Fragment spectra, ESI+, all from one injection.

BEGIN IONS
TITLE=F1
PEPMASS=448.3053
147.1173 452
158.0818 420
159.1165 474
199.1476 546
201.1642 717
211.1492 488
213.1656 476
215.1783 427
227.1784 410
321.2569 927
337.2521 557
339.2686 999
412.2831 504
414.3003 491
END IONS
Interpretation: Tentatively glycocholic acid, CC(CCC(=O)NCC(=O)O)C1CCC2C3C(O)CC4CC(O)CCC4(C)C3CC(O)C12C or a related isomer (C26H43NO6, [M+H-H2O]+). Class: Steroids and steroid derivatives. Estimated probability 0.64. RT 4.5 min.
Annotated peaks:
- 412.2831 = C26H38NO3+ (2 H2O lost)
- 339.2686 = C24H35O+
- 337.2521 = C24H33O+
- 321.2569 = C24H33+
- 227.1784 = C17H23+
- 215.1783 = C16H23+
- 201.1642 = C15H21+
- 199.1476 = C15H19+
- 159.1165 = C12H15+
- 158.0818 = C7H12NO3+
- 147.1173 = C11H15+

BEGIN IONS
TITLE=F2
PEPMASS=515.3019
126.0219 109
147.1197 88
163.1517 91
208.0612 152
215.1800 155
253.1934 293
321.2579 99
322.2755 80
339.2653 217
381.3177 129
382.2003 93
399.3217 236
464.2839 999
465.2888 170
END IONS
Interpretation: Ion formula probably C27H47O7S+. This scan alone may not settle the call. RT 4.7 min.

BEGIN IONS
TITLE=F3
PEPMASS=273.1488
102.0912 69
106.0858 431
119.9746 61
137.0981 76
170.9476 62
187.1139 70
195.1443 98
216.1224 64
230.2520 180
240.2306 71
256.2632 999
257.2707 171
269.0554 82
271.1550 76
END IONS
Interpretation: Fragments with one fitting formula: 106.0858 C4H12NO2+, 102.0912 C5H12NO+. RT 4.7 min.

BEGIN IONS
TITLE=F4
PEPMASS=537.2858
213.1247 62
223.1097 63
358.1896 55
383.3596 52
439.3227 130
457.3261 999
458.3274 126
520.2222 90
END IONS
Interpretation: Ion C27H46NaO7S+, likely [M+Na]+ of C27H46O7S; structure open. RT 5.1 min.

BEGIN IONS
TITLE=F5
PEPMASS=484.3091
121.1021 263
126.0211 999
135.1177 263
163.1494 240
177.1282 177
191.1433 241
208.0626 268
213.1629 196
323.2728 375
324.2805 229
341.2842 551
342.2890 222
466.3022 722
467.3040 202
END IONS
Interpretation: Tentatively Taurolithocholic acid, CC(CCC(=O)NCCS(=O)(=O)O)C1CCC2C3CCC4CC(O)CCC4(C)C3CCC12C (C26H45NO5S, [M+H]+). Estimated probability 0.57. RT 5.2 min.
Annotated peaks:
- 341.2842 = C24H37O+
- 324.2805 = C24H36+•
- 323.2728 = C24H35+
- 213.1629 = C16H21+
- 208.0626 = C7H14NO4S+
- 191.1433 = C13H19O+
- 126.0211 = C2H8NO3S+
Ranked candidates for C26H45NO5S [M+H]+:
- Taurolithocholic acid, CC(CCC(=O)NCCS(=O)(=O)O)C1CCC2C3CCC4CC(O)CCC4(C)C3CCC12C, p=0.57
- CC(CCC(=O)NCCS(=O)(=O)O)C1CCC2C3CCC4CC(O)CCC4(C)C3CC(C)C12, p=0.04
- none of these, p=0.39

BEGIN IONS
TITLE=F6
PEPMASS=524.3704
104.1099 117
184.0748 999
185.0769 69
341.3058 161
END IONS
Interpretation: Ion formula C26H55NO7P+; adduct and structure open. Class: Glycerophospholipids. This scan alone may not settle the call. Estimated probability 0.98. RT 6.4 min.
Annotated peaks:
- 341.3058 = C21H41O3+
- 184.0748 = C12H10NO+

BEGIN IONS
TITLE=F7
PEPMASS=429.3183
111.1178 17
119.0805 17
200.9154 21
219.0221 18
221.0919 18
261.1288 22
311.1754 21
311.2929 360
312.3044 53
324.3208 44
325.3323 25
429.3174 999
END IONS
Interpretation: Unassigned. RT 6.5 min.

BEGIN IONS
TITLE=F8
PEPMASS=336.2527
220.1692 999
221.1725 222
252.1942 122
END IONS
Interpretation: Tentative formulas, best first: C20H34NO3+ (37% of fragment height). RT 6.7 min.

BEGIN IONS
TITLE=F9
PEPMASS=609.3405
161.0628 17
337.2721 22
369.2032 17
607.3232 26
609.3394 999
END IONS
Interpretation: Ion formula probably C34H50NaO8+. RT 6.9 min.

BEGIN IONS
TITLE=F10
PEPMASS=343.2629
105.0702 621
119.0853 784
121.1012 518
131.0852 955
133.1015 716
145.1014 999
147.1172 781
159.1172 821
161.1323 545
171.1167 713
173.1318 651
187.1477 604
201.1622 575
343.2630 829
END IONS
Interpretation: A weak lead: FA 22:6 methyl ester, C23H34O2, [M+H]+. Estimated probability 0.68. RT 7.8 min.
Annotated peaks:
- 343.2630 = C23H35O2+ (precursor)
- 187.1477 = C14H19+
- 173.1318 = C13H17+
- 171.1167 = C13H15+
- 161.1323 = C12H17+
- 159.1172 = C12H15+
- 147.1172 = C11H15+
- 145.1014 = C11H13+
- 133.1015 = C10H13+
- 131.0852 = C10H11+
- 121.1012 = C9H13+
- 119.0853 = C9H11+
- 105.0702 = C8H9+

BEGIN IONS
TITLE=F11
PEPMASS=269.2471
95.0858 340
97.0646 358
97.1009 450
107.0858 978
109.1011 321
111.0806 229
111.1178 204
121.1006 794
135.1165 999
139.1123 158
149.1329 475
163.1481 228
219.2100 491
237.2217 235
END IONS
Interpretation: Probably FA 16:1 methyl ester, C17H32O2, as [M+H]+. Estimated probability 0.72. RT 7.9 min.
Annotated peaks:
- 237.2217 = C16H29O+ (CH4O lost)
- 219.2100 = C16H27+ (CH6O2 lost)
- 139.1123 = C9H15O+
- 135.1165 = C10H15+
- 121.1006 = C9H13+
- 111.0806 = C7H11O+
- 109.1011 = C8H13+
- 107.0858 = C8H11+
- 97.1009 = C7H13+
- 97.0646 = C6H9O+
- 95.0858 = C7H11+

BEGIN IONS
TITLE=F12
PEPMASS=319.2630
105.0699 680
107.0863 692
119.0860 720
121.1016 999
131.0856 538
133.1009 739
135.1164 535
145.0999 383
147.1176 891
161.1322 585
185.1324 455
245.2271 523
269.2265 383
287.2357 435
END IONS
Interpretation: A weak lead: FA 20:4 methyl ester, C21H34O2, [M+H]+. Estimated probability 0.59. RT 7.9 min.
Annotated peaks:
- 287.2357 = C20H31O+ (CH4O lost)
- 269.2265 = C20H29+ (CH6O2 lost)
- 161.1322 = C12H17+
- 135.1164 = C10H15+
- 133.1009 = C10H13+
- 131.0856 = C10H11+
- 121.1016 = C9H13+
- 119.0860 = C9H11+
- 107.0863 = C8H11+
- 105.0699 = C8H9+

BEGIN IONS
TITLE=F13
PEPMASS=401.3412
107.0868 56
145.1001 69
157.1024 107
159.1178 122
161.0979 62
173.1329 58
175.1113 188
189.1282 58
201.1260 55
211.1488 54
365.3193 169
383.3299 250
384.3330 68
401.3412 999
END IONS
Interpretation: Ion formula C27H45O2+; adduct and structure open. This scan alone may not settle the call. Estimated probability 0.98. RT 7.9 min.
Annotated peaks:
- 401.3412 = C27H45O2+ (precursor)
- 383.3299 = C27H43O+ (H2O lost)
- 365.3193 = C27H41+ (2 H2O lost)
- 211.1488 = C16H19+
- 175.1113 = C12H15O+
- 173.1329 = C13H17+
- 145.1001 = C11H13+
Ranked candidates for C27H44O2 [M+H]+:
- alfacalcidol, C=C1C(=CC=C2CCCC3(C)C2CCC3C(C)CCCC(C)C)CC(O)CC1O, p=0.24
- 7-Oxocholesterol, CC(C)CCCC(C)C1CCC2C3C(=O)C=C4CC(O)CCC4(C)C3CCC12C, p=0.13
- CC(C)CCCC(C)C1CCC2C3CCC45OC4C(=O)CCC5(C)C3CCC12C, p=0.07
- none of these, p=0.56

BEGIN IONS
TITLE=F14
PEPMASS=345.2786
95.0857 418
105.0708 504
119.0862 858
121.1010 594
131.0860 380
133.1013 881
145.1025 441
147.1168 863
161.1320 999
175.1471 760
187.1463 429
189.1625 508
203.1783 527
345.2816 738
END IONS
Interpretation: Tentative formulas, best first: C23H37O2+ (43% of fragment height). Assuming C23H37O2+: main product ions: 203.1783 C15H23+, 175.1471 C13H19+, 161.1320 C12H17+, 147.1168 C11H15+, 133.1013 C10H13+, 131.0860 C10H11+, 121.1010 C9H13+, 119.0862 C9H11+, 95.0857 C7H11+. RT 8.0 min.

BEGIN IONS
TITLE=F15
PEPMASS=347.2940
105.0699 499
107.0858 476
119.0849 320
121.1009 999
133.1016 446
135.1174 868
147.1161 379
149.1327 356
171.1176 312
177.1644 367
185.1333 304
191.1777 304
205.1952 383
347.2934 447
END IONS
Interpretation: A weak lead: FA 22:4 methyl ester, C23H38O2, [M+H]+. Estimated probability 0.59. RT 8.2 min.
Annotated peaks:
- 347.2934 = C23H39O2+ (precursor)
- 205.1952 = C15H25+
- 177.1644 = C13H21+
- 149.1327 = C11H17+
- 147.1161 = C11H15+
- 135.1174 = C10H15+
- 133.1016 = C10H13+
- 121.1009 = C9H13+
- 119.0849 = C9H11+
- 107.0858 = C8H11+
- 105.0699 = C8H9+

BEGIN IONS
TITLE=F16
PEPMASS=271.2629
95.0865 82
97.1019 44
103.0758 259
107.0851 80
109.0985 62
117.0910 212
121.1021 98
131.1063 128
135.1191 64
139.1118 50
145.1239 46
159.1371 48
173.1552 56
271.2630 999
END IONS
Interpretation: Tentatively Methyl hexadecanoate, CCCCCCCCCCCCCCCC(=O)OC or a related isomer (C17H34O2, [M+H]+). Estimated probability 0.58. RT 8.3 min.
Annotated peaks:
- 271.2630 = C17H35O2+ (precursor)
- 159.1371 = C9H19O2+
- 139.1118 = C9H15O+
- 131.1063 = C7H15O2+
- 117.0910 = C6H13O2+
- 107.0851 = C8H11+
- 103.0758 = C5H11O2+
- 97.1019 = C7H13+
Ranked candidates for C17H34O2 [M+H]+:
- Methyl hexadecanoate, CCCCCCCCCCCCCCCC(=O)OC, p=0.58
- none of these, p=0.42

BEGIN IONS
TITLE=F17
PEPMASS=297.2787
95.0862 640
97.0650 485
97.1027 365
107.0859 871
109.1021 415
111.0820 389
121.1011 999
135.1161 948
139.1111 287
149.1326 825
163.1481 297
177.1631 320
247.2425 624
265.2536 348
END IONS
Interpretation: Ion C19H37O2+, likely [M+H]+ of C19H36O2; structure open. Estimated probability 0.81. RT 8.3 min.
Annotated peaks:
- 247.2425 = C18H31+ (CH6O2 lost)
- 163.1481 = C12H19+
- 149.1326 = C11H17+
- 139.1111 = C9H15O+
- 135.1161 = C10H15+
- 121.1011 = C9H13+
- 107.0859 = C8H11+
- 97.0650 = C6H9O+
- 95.0862 = C7H11+

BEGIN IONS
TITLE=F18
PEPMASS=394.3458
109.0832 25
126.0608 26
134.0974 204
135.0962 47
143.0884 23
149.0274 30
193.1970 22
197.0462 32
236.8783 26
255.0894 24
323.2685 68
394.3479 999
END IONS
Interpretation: Ion formula C28H44N+; adduct and structure open. This scan alone may not settle the call. RT 8.7 min.

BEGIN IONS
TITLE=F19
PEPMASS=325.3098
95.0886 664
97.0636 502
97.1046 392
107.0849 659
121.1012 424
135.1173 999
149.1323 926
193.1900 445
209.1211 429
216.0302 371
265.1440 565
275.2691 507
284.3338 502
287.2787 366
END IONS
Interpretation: Ion C21H41O2+, likely [M+H]+ of C21H40O2; structure open. Some main peaks are unassigned, so the spectrum may be mixed. RT 8.7 min.

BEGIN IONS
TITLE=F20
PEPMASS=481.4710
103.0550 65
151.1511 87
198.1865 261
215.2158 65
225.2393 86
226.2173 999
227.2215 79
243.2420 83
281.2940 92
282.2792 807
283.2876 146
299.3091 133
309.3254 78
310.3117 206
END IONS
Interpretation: Ion C30H61N2O2+, likely [M+H]+ of C30H60N2O2; structure open. RT 8.7 min.

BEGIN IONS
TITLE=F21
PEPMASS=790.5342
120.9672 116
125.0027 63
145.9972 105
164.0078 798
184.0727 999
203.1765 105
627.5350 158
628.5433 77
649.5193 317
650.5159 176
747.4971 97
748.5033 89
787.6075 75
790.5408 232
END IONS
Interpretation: Ion formula probably C45H77NO8P+. Estimated probability 0.71. RT 8.8 min.
Annotated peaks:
- 790.5408 = C45H77NO8P+ (precursor)
- 747.4971 = C43H72O8P+ (C2H5N lost)
- 650.5159 = C42H68NO4+
- 649.5193 = C43H69O4+
- 627.5350 = C41H71O4+
- 184.0727 = C5H15NO4P+

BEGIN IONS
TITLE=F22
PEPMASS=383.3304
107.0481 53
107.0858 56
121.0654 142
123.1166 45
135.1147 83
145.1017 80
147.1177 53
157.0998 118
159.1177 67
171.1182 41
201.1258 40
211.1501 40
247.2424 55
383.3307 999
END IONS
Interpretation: Ion formula C27H43O+; adduct and structure open. RT 9.0 min.

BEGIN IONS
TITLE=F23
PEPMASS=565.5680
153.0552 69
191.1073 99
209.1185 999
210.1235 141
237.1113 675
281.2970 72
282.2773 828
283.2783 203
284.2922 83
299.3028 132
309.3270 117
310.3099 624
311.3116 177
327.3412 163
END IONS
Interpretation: Ion formula C36H73N2O2+; adduct and structure open. This scan alone may not settle the call. RT 9.6 min.

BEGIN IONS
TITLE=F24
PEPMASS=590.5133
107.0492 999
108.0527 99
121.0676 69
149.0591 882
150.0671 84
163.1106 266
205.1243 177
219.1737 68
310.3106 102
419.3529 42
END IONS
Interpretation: Ion C37H68NO4+, likely [M+NH4]+ of C37H64O4; structure open. Estimated probability 0.88. RT 10.1 min.
Annotated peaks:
- 419.3529 = C27H47O3+
- 310.3106 = C20H40NO+
- 219.1737 = C15H23O+
- 163.1106 = C11H15O+
- 149.0591 = C9H9O2+
- 107.0492 = C7H7O+

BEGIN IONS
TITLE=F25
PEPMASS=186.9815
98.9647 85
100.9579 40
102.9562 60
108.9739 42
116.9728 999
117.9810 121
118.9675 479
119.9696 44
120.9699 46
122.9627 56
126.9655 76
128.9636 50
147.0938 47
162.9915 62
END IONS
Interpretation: Likely inorganic or metal-containing ion. Estimated probability 0.80. RT 11.0 min.

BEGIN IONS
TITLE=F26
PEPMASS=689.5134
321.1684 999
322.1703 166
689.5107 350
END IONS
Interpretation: Tentative formulas, best first: C45H69O5+ (79% of fragment height). RT 11.0 min.

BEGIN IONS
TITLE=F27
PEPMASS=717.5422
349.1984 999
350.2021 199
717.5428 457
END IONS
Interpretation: Ion C45H74NaO5+, likely [M+Na]+ of C45H74O5; structure open. Class: Steroids and steroid derivatives. Estimated probability 0.82. RT 11.8 min.
Annotated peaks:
- 717.5428 = C45H74NaO5+ (precursor)
- 349.1984 = C18H30NaO5+
Ranked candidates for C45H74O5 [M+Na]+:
- CCCCCC(O)C=CC1C(O)CC(O)C1CC=CCC(=O)OC1CCC2(C)C(=CCC3C2CCC2(C)C(C(C)CCCC(C)C)CCC32)C1, p=0.45
- none of these, p=0.55

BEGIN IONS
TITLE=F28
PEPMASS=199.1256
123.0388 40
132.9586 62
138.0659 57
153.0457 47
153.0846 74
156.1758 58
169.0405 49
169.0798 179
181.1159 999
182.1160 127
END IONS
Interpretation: Losses from the precursor: H2O to 181.1159. RT 12.2 min.

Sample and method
Study organism: Chordata
Instrument: maXis
Health: no disease reported
Extract: methanol (100%)
Method: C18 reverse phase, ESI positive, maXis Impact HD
Animal group: fish
Material: feces (bile acid extract)
Project: TEST Bile Acids
